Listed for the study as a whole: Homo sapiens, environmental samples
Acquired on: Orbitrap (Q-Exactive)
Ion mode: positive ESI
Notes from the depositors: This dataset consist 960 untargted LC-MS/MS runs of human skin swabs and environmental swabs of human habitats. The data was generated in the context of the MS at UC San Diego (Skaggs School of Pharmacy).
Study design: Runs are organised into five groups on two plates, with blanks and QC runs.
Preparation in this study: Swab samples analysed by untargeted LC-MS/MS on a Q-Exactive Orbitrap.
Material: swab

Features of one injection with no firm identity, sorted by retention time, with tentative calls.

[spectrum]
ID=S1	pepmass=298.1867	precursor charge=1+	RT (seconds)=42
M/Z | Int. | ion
253.1281 | 100 | C10H21O7+ (loss of C2H7N)
128.0818 | 67 | 
103.0393 | 57 | C4H7O3+
257.0110 | 42 | 
207.1226 | 38 | C9H19O5+ (loss of C3H9NO2)
87.0445 | 38 | C4H7O2+
235.1180 | 36 | C10H19O6+ (loss of C2H9NO)
133.0875 | 35 | 
89.0602 | 31 | C4H9O2+
215.0031 | 30 | 
Call: C12H28NO7+; most likely C12H24O7 as [M+NH4]+. No structure assigned. This scan alone may not settle the call.

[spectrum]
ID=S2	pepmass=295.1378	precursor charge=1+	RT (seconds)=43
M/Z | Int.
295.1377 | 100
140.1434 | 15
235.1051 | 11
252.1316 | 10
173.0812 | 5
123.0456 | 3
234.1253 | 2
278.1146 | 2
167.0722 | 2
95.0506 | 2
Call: Neutral losses: HNCO to 252.1316.

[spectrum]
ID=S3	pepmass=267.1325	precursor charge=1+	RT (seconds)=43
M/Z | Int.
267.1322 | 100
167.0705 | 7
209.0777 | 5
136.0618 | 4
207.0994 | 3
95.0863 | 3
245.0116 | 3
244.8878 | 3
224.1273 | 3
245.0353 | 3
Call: Neutral losses: HNCO to 224.1273. By mass alone: 136.0618 C5H6N5+, 95.0863 C7H11+.

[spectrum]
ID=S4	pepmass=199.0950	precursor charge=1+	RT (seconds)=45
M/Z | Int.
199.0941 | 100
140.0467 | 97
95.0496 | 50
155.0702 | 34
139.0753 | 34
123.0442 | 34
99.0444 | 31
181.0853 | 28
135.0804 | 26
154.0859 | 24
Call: Neutral losses: H2O to 181.0853, C2H4O2 to 139.0753. By mass alone: 155.0702 C8H11O3+, 135.0804 C9H11O+, 123.0442 C7H7O2+, 99.0444 C5H7O2+, 95.0496 C6H7O+.

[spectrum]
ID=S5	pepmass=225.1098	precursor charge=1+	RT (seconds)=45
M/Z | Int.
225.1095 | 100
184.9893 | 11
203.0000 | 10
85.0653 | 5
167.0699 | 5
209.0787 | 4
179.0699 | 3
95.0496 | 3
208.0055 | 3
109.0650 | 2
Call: Ion formula probably C10H18NaO4+. This scan alone may not settle the call.

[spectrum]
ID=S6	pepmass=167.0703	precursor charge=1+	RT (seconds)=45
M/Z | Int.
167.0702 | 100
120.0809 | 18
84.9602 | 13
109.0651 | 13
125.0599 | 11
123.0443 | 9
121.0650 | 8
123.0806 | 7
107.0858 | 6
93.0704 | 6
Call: Neutral losses: C2H2O to 125.0599, CH2O2 to 121.0650, C2H2O3 to 93.0704. By mass alone: 125.0599 C7H9O2+, 123.0443 C7H7O2+, 121.0650 C8H9O+, 109.0651 C7H9O+, 107.0858 C8H11+, 93.0704 C7H9+.

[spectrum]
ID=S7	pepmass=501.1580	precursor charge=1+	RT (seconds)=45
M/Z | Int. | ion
501.1580 | 100 | C20H30NaO13+ precursor
317.0839 | 20 | C11H18NaO9+
137.0598 | 6 | C8H9O2+
206.0583 | 4 | C11H10O4+•
140.0699 | 4 | 
369.1189 | 3 | C17H21O9+
318.0921 | 2 | 
207.0635 | 1 | 
251.1033 | 1 | 
299.1483 | 1 | C15H23O6+
Call: [M+Na]+ of C20H30O13; a weak lead is COc1cc(OC)c(OC2OC(COC3OCC(O)(CO)C3O)C(O)C(O)C2O)c(OC)c1 or something close to it. Likely class: Organooxygen compounds.

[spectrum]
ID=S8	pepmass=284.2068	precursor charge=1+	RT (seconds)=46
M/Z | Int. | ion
239.1487 | 100 | C10H23O6+ (loss of C2H7N)
89.0602 | 54 | C4H9O2+
133.0860 | 50 | C6H13O3+
240.1521 | 13 | 
177.1119 | 10 | 
151.0965 | 5 | C6H15O4+
134.0893 | 4 | 
195.1228 | 3 | 
90.0634 | 3 | 
284.2082 | 2 | C12H30NO6+ precursor
Call: Tentatively 3,6,9,12,15-Pentaoxaheptadecan-1-ol, CCOCCOCCOCCOCCOCCO (C12H26O6, [M+NH4]+). Likely class: Organooxygen compounds.
Chance of each structure for C12H26O6 [M+NH4]+: 3,6,9,12,15-Pentaoxaheptadecan-1-ol, CCOCCOCCOCCOCCOCCO, p=0.55 | other, p=0.45

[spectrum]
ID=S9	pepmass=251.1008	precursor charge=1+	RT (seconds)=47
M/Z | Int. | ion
251.1001 | 100 | C10H16N2NaO4+ precursor
103.0393 | 12 | C4H7O3+
89.0602 | 7 | C4H9O2+
133.0859 | 6 | C6H13O3+
87.0446 | 5 | C4H7O2+
150.0641 | 3 | 
131.0703 | 3 | C6H11O3+
121.0860 | 3 | C5H13O3+
207.1255 | 3 | 
99.0455 | 2 | 
Call: Ion formula probably C10H16N2NaO4+.
Chance of each structure for C10H16N2O4 [M+Na]+: 3-(3,6-dioxo-5-propan-2-ylpiperazin-2-yl)propanoic acid, CC(C)C1NC(=O)C(CCC(=O)O)NC1=O, p=0.14 | other, p=0.86

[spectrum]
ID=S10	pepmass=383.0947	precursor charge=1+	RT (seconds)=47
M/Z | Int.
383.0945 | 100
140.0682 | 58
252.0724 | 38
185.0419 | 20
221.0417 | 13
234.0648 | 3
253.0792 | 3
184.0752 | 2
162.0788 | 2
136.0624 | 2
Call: Ion formula probably C15H20NaO10+.

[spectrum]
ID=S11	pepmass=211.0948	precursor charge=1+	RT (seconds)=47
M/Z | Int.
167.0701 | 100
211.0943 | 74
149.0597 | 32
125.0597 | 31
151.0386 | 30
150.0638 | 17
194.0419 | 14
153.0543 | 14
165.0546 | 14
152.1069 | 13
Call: Ion formula probably C9H16NaO4+. This scan alone may not settle the call.

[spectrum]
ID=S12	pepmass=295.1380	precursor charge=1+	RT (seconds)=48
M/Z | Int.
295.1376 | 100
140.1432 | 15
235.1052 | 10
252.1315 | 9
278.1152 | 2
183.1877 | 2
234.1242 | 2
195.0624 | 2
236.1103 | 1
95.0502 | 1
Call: Neutral losses: HNCO to 252.1315. By mass alone: 140.1432 C9H18N+.

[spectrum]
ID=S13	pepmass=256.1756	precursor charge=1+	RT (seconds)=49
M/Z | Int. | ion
89.0602 | 100 | C4H9O2+
239.1487 | 71 | C10H23O6+ (loss of NH3)
133.0859 | 66 | C6H13O3+
140.0681 | 55 | 
240.1523 | 10 | 
177.1142 | 10 | 
95.0495 | 8 | C6H7O+
187.0071 | 7 | 
99.0454 | 7 | 
121.0663 | 7 | 
Call: Ion formula probably C10H26NO6+. This scan alone may not settle the call.
Chance of each structure for C10H22O6 [M+NH4]+: pentaethylene glycol, OCCOCCOCCOCCOCCO, p=0.14 | other, p=0.86

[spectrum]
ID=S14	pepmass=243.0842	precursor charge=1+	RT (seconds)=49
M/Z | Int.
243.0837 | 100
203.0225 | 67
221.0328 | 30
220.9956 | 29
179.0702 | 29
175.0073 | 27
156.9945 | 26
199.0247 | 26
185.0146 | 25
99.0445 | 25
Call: Ion formula probably C9H16NaO6+. This ion alone may not settle the call. Some main peaks are unassigned, so the spectrum may be mixed.

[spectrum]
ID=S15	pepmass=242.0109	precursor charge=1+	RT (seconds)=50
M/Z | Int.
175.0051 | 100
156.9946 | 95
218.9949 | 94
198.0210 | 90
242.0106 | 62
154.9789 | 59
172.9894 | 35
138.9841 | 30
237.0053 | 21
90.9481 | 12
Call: Probably not a sample metabolite as such: iron adduct ion, FeC8H12NO4+.

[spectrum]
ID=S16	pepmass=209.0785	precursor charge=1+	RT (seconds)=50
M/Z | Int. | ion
167.0701 | 100 | C9H11O3+ (loss of H3NaO)
209.0781 | 72 | C9H14NaO4+ precursor
187.0301 | 29 | 
149.0597 | 23 | C9H9O2+ (loss of H5NaO2)
194.0422 | 19 | 
205.0583 | 17 | 
150.0639 | 16 | 
205.0403 | 12 | 
87.0446 | 10 | C4H7O2+
151.0753 | 10 | C9H11O2+ (loss of H3NaO2)
Call: Ion formula probably C9H14NaO4+. This scan alone may not settle the call.

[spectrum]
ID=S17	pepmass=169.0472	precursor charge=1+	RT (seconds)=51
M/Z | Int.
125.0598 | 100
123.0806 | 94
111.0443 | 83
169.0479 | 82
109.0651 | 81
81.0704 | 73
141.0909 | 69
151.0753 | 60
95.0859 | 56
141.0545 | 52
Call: Ion formula probably C6H10NaO4+. This scan alone may not settle the call.

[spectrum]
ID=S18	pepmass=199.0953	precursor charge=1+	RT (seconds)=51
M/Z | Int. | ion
140.0467 | 100 | C7H8O3+•
95.0496 | 55 | C6H7O+
123.0442 | 43 | C7H7O2+ (loss of C3H8O2)
155.0701 | 34 | C8H11O3+ (loss of C2H4O)
199.0942 | 34 | 
139.0753 | 29 | C8H11O2+ (loss of C2H4O2)
99.0444 | 27 | C5H7O2+
135.0804 | 21 | C9H11O+ (loss of CH2O2 + H2O)
181.0851 | 18 | C10H13O3+ (loss of H2O)
163.0751 | 18 | C10H11O2+ (loss of 2 H2O)
Call: Ion formula probably C10H15O4+. This scan alone may not settle the call.

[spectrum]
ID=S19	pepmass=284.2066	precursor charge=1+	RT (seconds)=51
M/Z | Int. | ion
239.1487 | 100 | C10H23O6+ (loss of C2H7N)
89.0602 | 54 | C4H9O2+
133.0860 | 47 | C6H13O3+
240.1521 | 15 | 
177.1122 | 8 | 
151.0966 | 5 | C6H15O4+
195.1225 | 3 | 
134.0896 | 3 | 
90.0635 | 3 | 
284.2083 | 3 | C12H30NO6+ precursor
Call: Tentatively 3,6,9,12,15-Pentaoxaheptadecan-1-ol, CCOCCOCCOCCOCCOCCO (C12H26O6, [M+NH4]+). Likely class: Organooxygen compounds.
Chance of each structure for C12H26O6 [M+NH4]+: 3,6,9,12,15-Pentaoxaheptadecan-1-ol, CCOCCOCCOCCOCCOCCO, p=0.55 | other, p=0.45

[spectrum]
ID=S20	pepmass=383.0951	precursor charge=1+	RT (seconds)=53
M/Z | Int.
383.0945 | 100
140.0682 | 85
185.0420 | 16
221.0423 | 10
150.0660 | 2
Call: The ion is C15H20NaO10+.

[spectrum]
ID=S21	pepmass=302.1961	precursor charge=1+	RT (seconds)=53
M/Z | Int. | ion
102.0917 | 100 | C5H12NO+
302.1959 | 73 | C15H28NO5+ precursor
123.1170 | 27 | C9H15+
151.0389 | 22 | C8H7O3+
123.0442 | 10 | C7H7O2+
103.0950 | 6 | 
81.0704 | 6 | C6H9+
139.0388 | 5 | C7H7O3+
147.0439 | 5 | C9H7O2+
128.1069 | 4 | C7H14NO+
Call: Likely CC1(C)CC(OC(=O)CCC(=O)O)CC(C)(C)N1CCO (C15H27NO5, [M+H]+).
Chance of each structure for C15H27NO5 [M+H]+: CC1(C)CC(OC(=O)CCC(=O)O)CC(C)(C)N1CCO, p=0.71 | other, p=0.29

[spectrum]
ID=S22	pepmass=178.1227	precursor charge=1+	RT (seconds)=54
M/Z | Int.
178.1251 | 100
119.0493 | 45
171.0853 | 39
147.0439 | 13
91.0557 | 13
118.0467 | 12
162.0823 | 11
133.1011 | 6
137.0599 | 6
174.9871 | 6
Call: Neutral losses: CH3NO to 133.1011, C3H9N to 119.0493. By mass alone: 133.1011 C10H13+.

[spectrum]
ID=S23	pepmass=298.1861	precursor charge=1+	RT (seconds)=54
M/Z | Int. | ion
253.1279 | 100 | C10H21O7+ (loss of C2H7N)
103.0405 | 58 | 
133.0877 | 45 | 
89.0611 | 42 | 
128.0819 | 42 | 
207.1223 | 41 | C9H19O5+ (loss of C3H9NO2)
87.0454 | 36 | 
131.0705 | 29 | C6H11O3+
235.1169 | 29 | C10H19O6+ (loss of C2H9NO)
281.1424 | 25 | 
Call: The ion is C12H28NO7+. This scan alone may not settle the call.

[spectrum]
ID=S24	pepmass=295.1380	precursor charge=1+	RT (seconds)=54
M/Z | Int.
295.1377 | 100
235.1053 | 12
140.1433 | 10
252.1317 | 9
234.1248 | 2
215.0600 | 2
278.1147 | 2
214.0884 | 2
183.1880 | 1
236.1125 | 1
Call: Neutral losses: HNCO to 252.1317. By mass alone: 140.1433 C9H18N+.

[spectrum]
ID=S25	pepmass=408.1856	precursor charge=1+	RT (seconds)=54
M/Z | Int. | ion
167.0702 | 100 | C9H11O3+
211.0964 | 17 | C11H15O4+
168.0734 | 10 | 
229.1068 | 10 | C11H17O5+
193.0889 | 3 | 
230.1132 | 2 | 
181.0884 | 2 | 
212.1026 | 2 | 
Call: [M+NH4]+ of C17H26O10; a weak lead is COc1cc(CC(O)CO)cc(OC)c1OC1OC(CO)C(O)C(O)C1O or something close to it.
Chance of each structure for C17H26O10 [M+NH4]+: COc1cc(CC(O)CO)cc(OC)c1OC1OC(CO)C(O)C(O)C1O, p=0.53 | Todatriol glucoside, COc1cc(CC(O)COC2OC(CO)C(O)C(O)C2O)cc(O)c1OC, p=0.10 | COc1cc(CC(O)COC2OC(CO)C(O)C(O)C2O)cc(OC)c1O, p=0.06 | other, p=0.31

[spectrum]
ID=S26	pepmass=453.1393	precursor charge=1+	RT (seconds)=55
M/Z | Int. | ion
139.0389 | 100 | C7H7O3+
123.0442 | 46 | C7H7O2+
291.0856 | 27 | C15H15O6+
165.0546 | 23 | C9H9O3+
147.0443 | 12 | C9H7O2+
140.0421 | 9 | 
140.0678 | 8 | 
207.0649 | 7 | C11H11O4+
251.1001 | 7 | 
292.0944 | 4 | 
Call: [M+H]+ of C21H24O11; a weak lead is Catechin 7-O-glucopyranoside, OCC1OC(Oc2cc(O)c3c(c2)OC(c2ccc(O)c(O)c2)C(O)C3)C(O)C(O)C1O or something close to it. Likely class: Flavonoids.
Chance of each structure for C21H24O11 [M+H]+: Catechin 7-O-glucopyranoside, OCC1OC(Oc2cc(O)c3c(c2)OC(c2ccc(O)c(O)c2)C(O)C3)C(O)C(O)C1O, p=0.50 | Catechin-5-O-glucoside, OCC1OC(Oc2cc(O)cc3c2CC(O)C(c2ccc(O)c(O)c2)O3)C(O)C(O)C1O, p=0.17 | Catechin 4'-O-glucopyranoside, OCC1OC(Oc2ccc(C3Oc4cc(O)cc(O)c4CC3O)cc2O)C(O)C(O)C1O, p=0.07 | Catechin 3'-glucoside, OCC1OC(Oc2cc(C3Oc4cc(O)cc(O)c4CC3O)ccc2O)C(O)C(O)C1O, p=0.05 | other, p=0.21

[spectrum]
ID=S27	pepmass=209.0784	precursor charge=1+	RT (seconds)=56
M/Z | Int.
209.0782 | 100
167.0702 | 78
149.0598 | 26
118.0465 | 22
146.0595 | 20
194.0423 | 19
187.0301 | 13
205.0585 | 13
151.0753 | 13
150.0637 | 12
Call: Not annotated.

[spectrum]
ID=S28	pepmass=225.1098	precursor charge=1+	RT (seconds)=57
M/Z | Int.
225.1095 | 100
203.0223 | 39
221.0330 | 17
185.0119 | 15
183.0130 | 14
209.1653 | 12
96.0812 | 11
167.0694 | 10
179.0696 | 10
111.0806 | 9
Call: C10H18NaO4+; most likely C10H18O4 as [M+Na]+. No structure assigned.

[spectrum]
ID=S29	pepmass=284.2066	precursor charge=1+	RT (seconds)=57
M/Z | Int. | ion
239.1488 | 100 | C10H23O6+ (loss of C2H7N)
89.0602 | 55 | C4H9O2+
133.0860 | 47 | C6H13O3+
240.1522 | 14 | 
177.1121 | 9 | 
151.0964 | 5 | C6H15O4+
195.1231 | 4 | C8H19O5+ (loss of C4H11NO)
134.0892 | 4 | 
90.0636 | 2 | 
284.2071 | 2 | C12H30NO6+ precursor
Call: Tentatively 3,6,9,12,15-Pentaoxaheptadecan-1-ol, CCOCCOCCOCCOCCOCCO (C12H26O6, [M+NH4]+). Likely class: Organooxygen compounds.
Chance of each structure for C12H26O6 [M+NH4]+: 3,6,9,12,15-Pentaoxaheptadecan-1-ol, CCOCCOCCOCCOCCOCCO, p=0.55 | other, p=0.45

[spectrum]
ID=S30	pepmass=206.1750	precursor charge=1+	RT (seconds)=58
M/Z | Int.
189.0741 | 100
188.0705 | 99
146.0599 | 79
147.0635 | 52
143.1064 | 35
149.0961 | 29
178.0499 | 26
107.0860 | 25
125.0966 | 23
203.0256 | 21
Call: Ion formula probably C10H24NO3+. Some main peaks are unassigned, so the spectrum may be mixed.
